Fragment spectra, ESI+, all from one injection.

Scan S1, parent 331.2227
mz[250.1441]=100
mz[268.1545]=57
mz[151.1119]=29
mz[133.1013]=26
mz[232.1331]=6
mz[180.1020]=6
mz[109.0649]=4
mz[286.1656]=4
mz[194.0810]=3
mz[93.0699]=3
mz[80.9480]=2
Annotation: Tentative formulas, best first: C16H31N2O5+ (94% of fragment height). If right, neutral C16H30N2O5, [M+H]+. Under C16H31N2O5+: fragments: 268.1545 C14H22NO4+, 250.1441 C14H20NO3+, 232.1331 C14H18NO2+, 180.1020 C10H14NO2+, 151.1119 C10H15O+, 133.1013 C10H13+. RT = 4.3 min

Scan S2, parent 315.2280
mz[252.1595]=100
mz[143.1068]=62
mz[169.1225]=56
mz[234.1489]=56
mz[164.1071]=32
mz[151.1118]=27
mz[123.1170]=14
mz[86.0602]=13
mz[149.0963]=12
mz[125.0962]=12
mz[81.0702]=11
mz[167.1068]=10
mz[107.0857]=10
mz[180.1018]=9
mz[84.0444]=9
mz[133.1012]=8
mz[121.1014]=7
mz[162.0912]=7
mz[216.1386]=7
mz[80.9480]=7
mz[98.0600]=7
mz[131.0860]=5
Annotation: Tentative formulas, best first: C16H31N2O4+ (94% of fragment height). If right, neutral C16H30N2O4, [M+H]+. Under C16H31N2O4+: peaks explained: 252.1595 C14H22NO3+, 234.1489 C14H20NO2+, 216.1386 C14H18NO+, 169.1225 C10H17O2+, 167.1068 C10H15O2+, 164.1071 C10H14NO+, 162.0912 C10H12NO+, 151.1118 C10H15O+, 149.0963 C10H13O+, 143.1068 C8H15O2+, 133.1012 C10H13+, 131.0860 C10H11+, 125.0962 C8H13O+, 123.1170 C9H15+, 121.1014 C9H13+, 107.0857 C8H11+, 98.0600 C5H8NO+, 86.0602 C4H8NO+, 84.0444 C4H6NO+, 81.0702 C6H9+. RT = 4.4 min

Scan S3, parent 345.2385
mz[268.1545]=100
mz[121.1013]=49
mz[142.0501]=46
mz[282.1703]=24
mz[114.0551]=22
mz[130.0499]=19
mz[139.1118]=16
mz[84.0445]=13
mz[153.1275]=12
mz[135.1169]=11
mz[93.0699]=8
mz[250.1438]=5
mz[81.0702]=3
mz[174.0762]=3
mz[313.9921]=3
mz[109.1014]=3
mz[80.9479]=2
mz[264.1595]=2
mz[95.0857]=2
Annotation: Small ions: 153.1275 C10H17O+, 139.1118 C9H15O+, 135.1169 C10H15+, 121.1013 C9H13+, 114.0551 C5H8NO2+, 93.0699 C7H9+, 84.0445 C4H6NO+. RT = 4.4 min

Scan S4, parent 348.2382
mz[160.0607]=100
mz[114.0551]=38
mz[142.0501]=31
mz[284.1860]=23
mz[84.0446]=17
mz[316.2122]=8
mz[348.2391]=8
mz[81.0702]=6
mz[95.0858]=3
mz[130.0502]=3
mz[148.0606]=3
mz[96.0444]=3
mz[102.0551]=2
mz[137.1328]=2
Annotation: Best ion formula, uncertain: C17H34NO6+. RT = 4.4 min.
Fragment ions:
  81.0702: C6H9+
  84.0446: C4H6NO+
  114.0551: C5H8NO2+
  160.0607: C6H10NO4+
  284.1860: C15H26NO4+ (C2H8O2 lost)
  316.2122: C16H30NO5+ (CH4O lost)
  348.2391: C17H34NO6+ precursor

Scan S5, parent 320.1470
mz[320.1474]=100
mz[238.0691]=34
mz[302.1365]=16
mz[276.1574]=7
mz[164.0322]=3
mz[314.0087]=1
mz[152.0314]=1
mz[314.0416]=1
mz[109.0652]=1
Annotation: C15H23NNaO5+; most likely C15H23NO5 as [M+Na]+. No structure assigned. RT = 4.4 min.
Fragment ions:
  164.0322: C6H7NNaO3+
  238.0691: C9H13NNaO5+ (C6H10 lost)
  276.1574: C14H23NNaO3+ (CO2 lost)
  302.1365: C15H21NNaO4+ (H2O lost)
  320.1474: C15H23NNaO5+ precursor

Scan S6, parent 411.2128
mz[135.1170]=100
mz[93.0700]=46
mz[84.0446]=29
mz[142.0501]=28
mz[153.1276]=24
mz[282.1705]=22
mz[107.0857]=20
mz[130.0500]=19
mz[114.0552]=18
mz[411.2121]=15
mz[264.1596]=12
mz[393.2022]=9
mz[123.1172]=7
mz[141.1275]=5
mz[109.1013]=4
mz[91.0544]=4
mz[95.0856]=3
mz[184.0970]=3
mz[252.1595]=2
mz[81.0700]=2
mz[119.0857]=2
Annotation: Best ion formula, uncertain: C20H31N2O7+. RT = 4.5 min.
Fragment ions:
  84.0446: C4H6NO+
  91.0544: C7H7+
  93.0700: C7H9+
  107.0857: C8H11+
  109.1013: C8H13+
  114.0552: C5H8NO2+
  123.1172: C9H15+
  135.1170: C10H15+
  141.1275: C9H17O+
  153.1276: C10H17O+
  264.1596: C15H22NO3+
  282.1705: C15H24NO4+
  393.2022: C20H29N2O6+ (H2O lost)
  411.2121: C20H31N2O7+ precursor

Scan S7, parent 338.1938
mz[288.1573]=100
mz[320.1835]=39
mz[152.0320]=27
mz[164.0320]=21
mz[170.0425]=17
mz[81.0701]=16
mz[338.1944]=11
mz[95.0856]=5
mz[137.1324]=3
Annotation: C16H29NNaO5+; most likely C16H29NO5 as [M+Na]+. No structure assigned. Another ion of the same compound would help confirm this. RT = 4.5 min.
Fragment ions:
  81.0701: C6H9+
  95.0856: C7H11+
  152.0320: C5H7NNaO3+
  164.0320: C6H7NNaO3+
  170.0425: C5H9NNaO4+
  320.1835: C16H27NNaO4+ (H2O lost)
  338.1944: C16H29NNaO5+ precursor

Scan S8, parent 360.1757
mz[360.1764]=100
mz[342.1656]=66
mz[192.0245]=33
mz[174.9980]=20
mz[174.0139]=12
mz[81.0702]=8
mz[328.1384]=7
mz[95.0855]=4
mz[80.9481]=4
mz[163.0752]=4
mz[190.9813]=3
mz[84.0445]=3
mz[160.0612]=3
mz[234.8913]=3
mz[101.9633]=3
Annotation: Precursor loses H2O to 342.1656. Small ions: 95.0855 C7H11+, 81.0702 C6H9+. Tentative formulas, best first: C17H31NO3PS+ (73% of fragment height). RT = 4.5 min

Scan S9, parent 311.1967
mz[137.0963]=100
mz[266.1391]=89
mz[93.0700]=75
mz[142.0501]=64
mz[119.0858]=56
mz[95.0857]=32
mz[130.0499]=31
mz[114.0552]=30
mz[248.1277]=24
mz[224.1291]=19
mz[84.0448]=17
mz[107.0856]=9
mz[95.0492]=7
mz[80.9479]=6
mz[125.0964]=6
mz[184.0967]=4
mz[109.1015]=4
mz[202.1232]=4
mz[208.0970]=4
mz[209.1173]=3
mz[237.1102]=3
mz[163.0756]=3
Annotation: Best ion formula, uncertain: C16H27N2O4+. RT = 4.5 min.
Fragment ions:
  84.0448: C4H6NO+
  93.0700: C7H9+
  95.0492: C6H7O+
  95.0857: C7H11+
  107.0856: C8H11+
  109.1015: C8H13+
  114.0552: C5H8NO2+
  119.0858: C9H11+
  125.0964: C8H13O+
  137.0963: C9H13O+
  184.0967: C9H14NO3+
  224.1291: C12H18NO3+ (C4H9NO lost)
  248.1277: C14H18NO3+ (C2H9NO lost)
  266.1391: C14H20NO4+ (C2H7N lost)

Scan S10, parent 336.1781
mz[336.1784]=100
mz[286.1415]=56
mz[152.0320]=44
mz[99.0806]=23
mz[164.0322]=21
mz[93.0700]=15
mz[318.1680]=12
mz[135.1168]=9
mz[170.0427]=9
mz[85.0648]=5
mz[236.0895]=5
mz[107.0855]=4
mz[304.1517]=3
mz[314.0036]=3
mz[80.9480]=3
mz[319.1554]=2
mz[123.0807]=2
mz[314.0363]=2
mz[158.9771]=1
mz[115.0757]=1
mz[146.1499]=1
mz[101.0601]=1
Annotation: C16H27NNaO5+; most likely C16H27NO5 as [M+Na]+. No structure assigned. Another ion of the same compound would help confirm this. RT = 4.6 min.
Fragment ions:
  85.0648: C5H9O+
  93.0700: C7H9+
  99.0806: C6H11O+
  107.0855: C8H11+
  135.1168: C10H15+
  152.0320: C5H7NNaO3+
  164.0322: C6H7NNaO3+
  170.0427: C5H9NNaO4+
  236.0895: C10H15NNaO4+
  304.1517: C15H23NNaO4+ (CH4O lost)
  318.1680: C16H25NNaO4+ (H2O lost)
  336.1784: C16H27NNaO5+ precursor

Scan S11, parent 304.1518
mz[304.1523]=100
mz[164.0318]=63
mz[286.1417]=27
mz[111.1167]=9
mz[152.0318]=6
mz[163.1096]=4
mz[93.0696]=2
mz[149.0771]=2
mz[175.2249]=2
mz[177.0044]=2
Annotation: C15H23NNaO4+; most likely C15H23NO4 as [M+Na]+. No structure assigned. Another ion of the same compound would help confirm this. RT = 4.7 min.
Fragment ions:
  111.1167: C8H15+
  152.0318: C5H7NNaO3+
  163.1096: C9H16NaO+
  164.0318: C6H7NNaO3+
  286.1417: C15H21NNaO3+ (H2O lost)
  304.1523: C15H23NNaO4+ precursor

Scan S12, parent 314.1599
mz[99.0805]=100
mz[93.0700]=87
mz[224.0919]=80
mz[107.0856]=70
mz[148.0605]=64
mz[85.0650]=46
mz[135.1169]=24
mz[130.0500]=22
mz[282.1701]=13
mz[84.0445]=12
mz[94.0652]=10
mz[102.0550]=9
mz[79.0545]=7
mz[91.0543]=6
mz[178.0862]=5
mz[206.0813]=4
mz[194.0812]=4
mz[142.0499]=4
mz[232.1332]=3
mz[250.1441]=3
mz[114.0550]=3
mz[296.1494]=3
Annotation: [M+H]+ of C15H23NO6, probably CC(=CCNC(CCC(=O)O)C(=O)O)CCC=C(C)C(=O)O. RT = 4.7 min.
Structure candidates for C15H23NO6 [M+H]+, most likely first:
  CC(=CCNC(CCC(=O)O)C(=O)O)CCC=C(C)C(=O)O (0.75)
  something else (0.25)
Fragment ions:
  79.0545: C6H7+
  84.0445: C4H6NO+
  85.0650: C5H9O+
  91.0543: C7H7+
  93.0700: C7H9+
  94.0652: C6H8N+
  99.0805: C6H11O+
  102.0550: C4H8NO2+
  107.0856: C8H11+
  135.1169: C10H15+
  148.0605: C5H10NO4+
  178.0862: C10H12NO2+
  224.0919: C11H14NO4+ (C4H10O2 lost)

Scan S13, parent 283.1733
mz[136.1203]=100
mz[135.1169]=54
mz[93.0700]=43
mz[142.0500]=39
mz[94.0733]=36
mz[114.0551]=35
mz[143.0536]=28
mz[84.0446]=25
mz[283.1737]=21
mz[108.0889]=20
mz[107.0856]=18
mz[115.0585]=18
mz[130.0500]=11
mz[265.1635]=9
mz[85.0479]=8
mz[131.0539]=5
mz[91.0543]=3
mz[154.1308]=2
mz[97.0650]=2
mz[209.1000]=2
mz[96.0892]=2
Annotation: C15H24NO4+; most likely C15H23NO4 as [M+H]+. No structure assigned. The selected precursor is its M+1 isotope peak. RT = 4.7 min

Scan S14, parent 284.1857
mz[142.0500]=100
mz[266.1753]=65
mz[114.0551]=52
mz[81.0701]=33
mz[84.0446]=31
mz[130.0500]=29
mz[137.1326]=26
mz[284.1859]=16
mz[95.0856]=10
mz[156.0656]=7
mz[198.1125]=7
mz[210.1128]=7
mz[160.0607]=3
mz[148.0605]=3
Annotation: The ion is C15H26NO4+. This scan alone may not settle the call. RT = 4.7 min.
Fragment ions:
  81.0701: C6H9+
  84.0446: C4H6NO+
  95.0856: C7H11+
  114.0551: C5H8NO2+
  137.1326: C10H17+
  156.0656: C7H10NO3+
  198.1125: C10H16NO3+ (C5H10O lost)
  210.1128: C11H16NO3+ (C4H10O lost)
  266.1753: C15H24NO3+ (H2O lost)
  284.1859: C15H26NO4+ precursor

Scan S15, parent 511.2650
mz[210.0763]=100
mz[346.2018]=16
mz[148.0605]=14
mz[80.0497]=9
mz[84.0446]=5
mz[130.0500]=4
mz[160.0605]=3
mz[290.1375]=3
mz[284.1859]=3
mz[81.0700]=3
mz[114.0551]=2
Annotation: Best ion formula, uncertain: C25H39N2O9+. RT = 4.7 min.
Fragment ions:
  80.0497: C5H6N+
  84.0446: C4H6NO+
  148.0605: C5H10NO4+
  210.0763: C10H12NO4+
  346.2018: C20H28NO4+

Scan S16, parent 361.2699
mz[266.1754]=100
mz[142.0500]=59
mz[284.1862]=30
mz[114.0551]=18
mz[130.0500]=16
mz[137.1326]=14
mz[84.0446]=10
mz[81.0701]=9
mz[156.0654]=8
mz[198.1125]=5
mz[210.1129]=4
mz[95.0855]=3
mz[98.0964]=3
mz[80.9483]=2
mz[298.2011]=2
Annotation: Small ions: 156.0654 C7H10NO3+, 137.1326 C10H17+, 114.0551 C5H8NO2+, 84.0446 C4H6NO+, 81.0701 C6H9+. RT = 4.8 min

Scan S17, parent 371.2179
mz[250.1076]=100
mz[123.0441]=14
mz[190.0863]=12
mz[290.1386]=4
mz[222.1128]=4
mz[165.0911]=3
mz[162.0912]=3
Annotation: Best ion formula, uncertain: C18H31N2O6+. Another ion of the same compound would help confirm this. Some main peaks are unassigned, so the spectrum may be mixed. RT = 4.8 min

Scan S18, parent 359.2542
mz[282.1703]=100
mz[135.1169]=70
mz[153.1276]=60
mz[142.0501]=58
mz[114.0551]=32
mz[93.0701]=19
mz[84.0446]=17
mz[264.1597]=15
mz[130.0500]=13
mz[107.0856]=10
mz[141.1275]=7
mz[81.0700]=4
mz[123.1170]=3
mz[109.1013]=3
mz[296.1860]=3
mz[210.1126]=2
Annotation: Best ion formula, uncertain: C18H35N2O5+. RT = 4.8 min.
Structure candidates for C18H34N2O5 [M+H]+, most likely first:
  CCCOCCCCCCCCCC(=O)NC(CCC(N)=O)C(=O)O (in silico) (0.21)
  something else (0.79)
Fragment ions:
  81.0700: C6H9+
  84.0446: C4H6NO+
  93.0701: C7H9+
  107.0856: C8H11+
  114.0551: C5H8NO2+
  135.1169: C10H15+
  141.1275: C9H17O+
  153.1276: C10H17O+
  264.1597: C15H22NO3+ (C3H13NO2 lost)
  282.1703: C15H24NO4+ (C3H11NO lost)

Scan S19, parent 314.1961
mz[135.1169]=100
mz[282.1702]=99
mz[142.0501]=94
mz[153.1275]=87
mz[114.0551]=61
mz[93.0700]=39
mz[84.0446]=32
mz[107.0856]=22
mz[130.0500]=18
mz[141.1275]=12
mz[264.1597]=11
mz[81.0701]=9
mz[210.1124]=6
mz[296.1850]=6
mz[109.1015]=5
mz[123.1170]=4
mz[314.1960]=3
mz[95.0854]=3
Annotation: C16H28NO5+; most likely C16H27NO5 as [M+H]+. No structure assigned. RT = 4.8 min.
Fragment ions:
  81.0701: C6H9+
  84.0446: C4H6NO+
  93.0700: C7H9+
  107.0856: C8H11+
  109.1015: C8H13+
  114.0551: C5H8NO2+
  123.1170: C9H15+
  135.1169: C10H15+
  141.1275: C9H17O+
  153.1275: C10H17O+
  210.1124: C11H16NO3+
  264.1597: C15H22NO3+ (CH6O2 lost)
  282.1702: C15H24NO4+ (CH4O lost)
  296.1850: C16H26NO4+ (H2O lost)
  314.1960: C16H28NO5+ precursor

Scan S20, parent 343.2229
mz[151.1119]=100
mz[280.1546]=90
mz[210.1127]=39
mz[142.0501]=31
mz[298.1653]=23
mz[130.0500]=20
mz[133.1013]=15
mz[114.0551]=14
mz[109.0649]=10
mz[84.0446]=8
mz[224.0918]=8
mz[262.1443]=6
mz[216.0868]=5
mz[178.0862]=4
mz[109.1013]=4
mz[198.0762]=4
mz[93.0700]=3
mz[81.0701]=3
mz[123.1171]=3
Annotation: Best ion formula, uncertain: C17H31N2O5+. RT = 4.8 min.
Fragment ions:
  84.0446: C4H6NO+
  109.0649: C7H9O+
  109.1013: C8H13+
  114.0551: C5H8NO2+
  133.1013: C10H13+
  151.1119: C10H15O+
  178.0862: C10H12NO2+
  210.1127: C11H16NO3+
  216.0868: C9H14NO5+
  262.1443: C15H20NO3+ (C2H11NO2 lost)
  280.1546: C15H22NO4+ (C2H9NO lost)
  298.1653: C15H24NO5+ (C2H7N lost)

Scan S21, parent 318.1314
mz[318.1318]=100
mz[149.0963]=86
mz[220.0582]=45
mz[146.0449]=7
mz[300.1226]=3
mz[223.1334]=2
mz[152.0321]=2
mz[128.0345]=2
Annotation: Best ion formula, uncertain: C15H21NNaO5+. RT = 5.0 min.
Fragment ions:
  146.0449: C5H8NO4+
  149.0963: C10H13O+
  220.0582: C9H11NNaO4+ (C6H10O lost)
  318.1318: C15H21NNaO5+ precursor

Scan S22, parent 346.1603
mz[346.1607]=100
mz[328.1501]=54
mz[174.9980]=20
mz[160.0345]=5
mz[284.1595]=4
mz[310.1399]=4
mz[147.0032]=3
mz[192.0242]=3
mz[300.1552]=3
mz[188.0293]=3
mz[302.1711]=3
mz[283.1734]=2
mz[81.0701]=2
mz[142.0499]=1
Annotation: Precursor loses H2O to 328.1501. Tentative formulas, best first: C16H29NO3PS+ (92% of fragment height). If right, neutral C16H28NO3PS, [M+H]+. RT = 5.2 min

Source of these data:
MS platform: Q Exactive
Run type: standard
Method: Q Exactive LC-MS
Material: L-NGG
Project: 220420 PlumesBlooms EnvMetabOrbi
